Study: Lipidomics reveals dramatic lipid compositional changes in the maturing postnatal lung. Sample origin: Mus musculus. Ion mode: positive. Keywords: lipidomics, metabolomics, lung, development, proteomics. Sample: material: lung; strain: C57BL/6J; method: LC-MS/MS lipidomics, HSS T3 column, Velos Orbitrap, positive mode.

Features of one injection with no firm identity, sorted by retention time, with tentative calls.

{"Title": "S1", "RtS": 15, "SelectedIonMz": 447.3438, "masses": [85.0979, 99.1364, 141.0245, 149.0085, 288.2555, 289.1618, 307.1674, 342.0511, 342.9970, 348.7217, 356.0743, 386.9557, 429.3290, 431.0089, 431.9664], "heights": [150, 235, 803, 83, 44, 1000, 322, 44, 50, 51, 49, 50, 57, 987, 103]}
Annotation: Best ion formula, uncertain: C28H47O4+. Some main peaks are unassigned, so the spectrum may be mixed.

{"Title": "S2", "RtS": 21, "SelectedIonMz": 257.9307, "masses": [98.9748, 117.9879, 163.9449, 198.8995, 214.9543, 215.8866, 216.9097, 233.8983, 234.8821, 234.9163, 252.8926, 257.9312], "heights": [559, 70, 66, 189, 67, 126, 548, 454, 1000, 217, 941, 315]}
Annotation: Reads as inorganic or metal-containing ion. Estimated probability 0.80.

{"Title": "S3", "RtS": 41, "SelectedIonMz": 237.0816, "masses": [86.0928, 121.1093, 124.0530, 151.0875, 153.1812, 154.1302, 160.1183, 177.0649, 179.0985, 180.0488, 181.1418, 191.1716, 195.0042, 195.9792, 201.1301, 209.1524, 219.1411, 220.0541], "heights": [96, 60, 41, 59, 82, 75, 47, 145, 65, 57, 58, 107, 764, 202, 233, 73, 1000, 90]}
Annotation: Likely calcium adduct ion: CaC8H21O3S+. A better scan would help confirm this. Estimated probability 0.91.

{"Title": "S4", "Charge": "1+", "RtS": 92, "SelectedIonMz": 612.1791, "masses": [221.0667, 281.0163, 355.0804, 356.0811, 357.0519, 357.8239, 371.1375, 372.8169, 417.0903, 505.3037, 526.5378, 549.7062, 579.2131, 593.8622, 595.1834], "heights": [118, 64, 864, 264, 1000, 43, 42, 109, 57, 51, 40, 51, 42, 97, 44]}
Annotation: Candidate ion formulas, none certain: C27H35NO13P+ (score 0.10, explains 61%). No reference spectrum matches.

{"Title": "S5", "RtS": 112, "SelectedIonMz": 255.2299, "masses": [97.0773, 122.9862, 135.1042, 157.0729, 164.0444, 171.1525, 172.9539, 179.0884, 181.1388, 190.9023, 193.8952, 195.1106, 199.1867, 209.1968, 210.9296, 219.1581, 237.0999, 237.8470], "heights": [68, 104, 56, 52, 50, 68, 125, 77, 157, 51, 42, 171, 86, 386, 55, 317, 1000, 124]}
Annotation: Best ion formula, uncertain: C16H31O2+. Some main peaks are unassigned, so the spectrum may be mixed.

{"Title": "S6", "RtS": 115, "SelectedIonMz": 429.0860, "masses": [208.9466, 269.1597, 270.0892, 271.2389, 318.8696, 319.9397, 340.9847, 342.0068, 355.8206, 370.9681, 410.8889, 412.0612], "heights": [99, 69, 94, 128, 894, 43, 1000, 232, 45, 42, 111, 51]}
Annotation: Reads as siloxane background ion. A better scan would help confirm this. Estimated probability 0.93.

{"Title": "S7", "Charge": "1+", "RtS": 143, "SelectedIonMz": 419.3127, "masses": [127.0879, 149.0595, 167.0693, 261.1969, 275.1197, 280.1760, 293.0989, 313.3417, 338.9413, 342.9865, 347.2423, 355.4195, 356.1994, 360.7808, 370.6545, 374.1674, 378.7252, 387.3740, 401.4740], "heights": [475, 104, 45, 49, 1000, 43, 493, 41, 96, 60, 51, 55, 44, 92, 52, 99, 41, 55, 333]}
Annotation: Best ion formula, uncertain: C26H43O4+. Some main peaks are unassigned, so the spectrum may be mixed.

{"Title": "S8", "Charge": "1+", "RtS": 155, "SelectedIonMz": 298.1841, "masses": [103.0384, 103.0750, 121.0852, 131.0695, 133.0851, 136.0609, 145.0309, 147.0647, 207.1211, 235.1162, 253.1264], "heights": [588, 56, 245, 249, 404, 1000, 61, 72, 333, 75, 174], "ion": ["C4H7O3+", "C5H11O2+", "C5H13O3+", "C6H11O3+", "C6H13O3+", "", "", "C6H11O4+", "C9H19O5+", "C10H19O6+", "C10H21O7+"]}
Annotation: Ion C12H28NO7+, likely [M+NH4]+ of C12H24O7; structure open. A better scan would help confirm this. Estimated probability 0.90.
Structure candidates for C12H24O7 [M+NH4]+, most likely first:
CCOC(=O)COCCOCCOCCOCCO (0.43)
not listed (0.57)

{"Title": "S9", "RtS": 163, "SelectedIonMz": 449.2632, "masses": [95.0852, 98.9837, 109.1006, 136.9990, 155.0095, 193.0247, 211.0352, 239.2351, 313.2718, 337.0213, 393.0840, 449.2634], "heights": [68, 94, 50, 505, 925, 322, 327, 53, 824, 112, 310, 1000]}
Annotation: Low-mass fragments fit 109.1006 C8H13+, 95.0852 C7H11+. Candidate ion formulas, none certain: C22H42O7P+ (score 0.38, explains 84%). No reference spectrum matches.

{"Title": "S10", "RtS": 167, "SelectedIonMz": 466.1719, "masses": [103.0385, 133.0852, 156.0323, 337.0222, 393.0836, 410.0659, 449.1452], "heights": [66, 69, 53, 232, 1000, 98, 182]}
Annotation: Mass differences fit NH3 to 449.1452. Low-mass fragments fit 133.0852 C6H13O3+, 103.0385 C4H7O3+. Candidate ion formulas, none certain: C19H34NO8P2+ (score 0.14, explains 71%). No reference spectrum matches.

{"Title": "S11", "Charge": "1+", "RtS": 176, "SelectedIonMz": 388.2510, "masses": [126.0212, 133.0852, 177.1109, 263.2354, 327.1991, 371.2252], "heights": [303, 1000, 241, 48, 41, 172], "ion": ["", "C6H13O3+ (*CCOCCOCCO)", "C8H17O4+ (*CCOCCOCCOCCO)", "", "C14H31O8+ (*OCCOCCOCCOCCOCCOCCOCCO)", "C16H35O9+"]}
Annotation: Likely Octaethylene glycol, OCCOCCOCCOCCOCCOCCOCCOCCO (C16H34O9, [M+NH4]+). Class: Organooxygen compounds. Estimated probability 0.89.
Structure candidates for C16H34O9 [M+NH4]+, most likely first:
Octaethylene glycol, OCCOCCOCCOCCOCCOCCOCCOCCO (0.89)
not listed (0.11)

{"Title": "S12", "Charge": "1+", "RtS": 180, "SelectedIonMz": 504.3176, "masses": [108.0438, 133.0851, 177.1109, 319.1081, 375.1694, 411.0576, 431.2317, 459.2784, 487.2937], "heights": [243, 700, 167, 50, 1000, 41, 670, 46, 184], "ion": ["", "", "", "C17H20O4P+", "C21H28O4P+", "", "C25H36O4P+", "", "C29H44O4P+"]}
Annotation: Best ion formula, uncertain: C29H47NO4P+. Estimated probability 0.80.

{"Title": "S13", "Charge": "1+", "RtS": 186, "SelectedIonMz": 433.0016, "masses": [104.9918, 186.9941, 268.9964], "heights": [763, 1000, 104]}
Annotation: Likely salt cluster ion: C10H15O10Na6+. Estimated probability 0.87.

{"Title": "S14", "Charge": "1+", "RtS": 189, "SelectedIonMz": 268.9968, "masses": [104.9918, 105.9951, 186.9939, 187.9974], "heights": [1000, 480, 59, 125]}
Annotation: Likely salt cluster ion: C6H9O6Na4+. Estimated probability 0.97.

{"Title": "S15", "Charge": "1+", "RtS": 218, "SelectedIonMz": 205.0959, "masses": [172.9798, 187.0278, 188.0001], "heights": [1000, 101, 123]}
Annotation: Best ion formula, uncertain: C11H13N2O2+. Some main peaks are unassigned, so the spectrum may be mixed.

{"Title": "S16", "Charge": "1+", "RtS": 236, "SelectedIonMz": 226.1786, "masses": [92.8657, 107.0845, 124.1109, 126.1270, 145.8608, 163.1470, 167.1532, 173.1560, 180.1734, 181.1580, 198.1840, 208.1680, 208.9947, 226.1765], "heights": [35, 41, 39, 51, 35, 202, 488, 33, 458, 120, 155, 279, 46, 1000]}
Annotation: Mass differences fit H2O to 208.1680, CO to 198.1840, CH3NO to 181.1580, CH2O2 to 180.1734. Low-mass fragments fit 167.1532 C10H19N2+, 163.1470 C12H19+, 126.1270 C8H16N+, 124.1109 C8H14N+, 107.0845 C8H11+. No confident formula. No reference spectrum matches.

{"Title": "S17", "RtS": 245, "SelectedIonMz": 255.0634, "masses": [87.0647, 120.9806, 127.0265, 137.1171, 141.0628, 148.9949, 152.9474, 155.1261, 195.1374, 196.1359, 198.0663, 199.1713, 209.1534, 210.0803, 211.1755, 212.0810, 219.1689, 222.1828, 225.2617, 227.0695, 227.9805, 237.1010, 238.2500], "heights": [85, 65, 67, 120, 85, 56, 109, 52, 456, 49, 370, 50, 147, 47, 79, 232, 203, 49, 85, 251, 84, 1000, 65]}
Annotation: Best ion formula, uncertain: C15H11O4+. Some main peaks are unassigned, so the spectrum may be mixed.

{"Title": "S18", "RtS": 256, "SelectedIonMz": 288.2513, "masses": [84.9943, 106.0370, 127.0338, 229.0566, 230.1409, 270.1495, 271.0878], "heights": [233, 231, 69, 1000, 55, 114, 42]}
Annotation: Best ion formula, uncertain: C16H34NO3+. Some main peaks are unassigned, so the spectrum may be mixed.

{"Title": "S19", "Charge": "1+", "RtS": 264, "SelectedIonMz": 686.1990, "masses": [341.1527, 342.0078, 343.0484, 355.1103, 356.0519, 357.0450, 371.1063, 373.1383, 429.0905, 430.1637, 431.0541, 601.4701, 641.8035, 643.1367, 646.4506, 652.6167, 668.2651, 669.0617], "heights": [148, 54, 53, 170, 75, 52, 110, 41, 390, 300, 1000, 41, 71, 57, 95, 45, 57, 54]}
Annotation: Candidate ion formulas, none certain: C26H41NO18P+ (score 0.15, explains 68%). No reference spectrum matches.
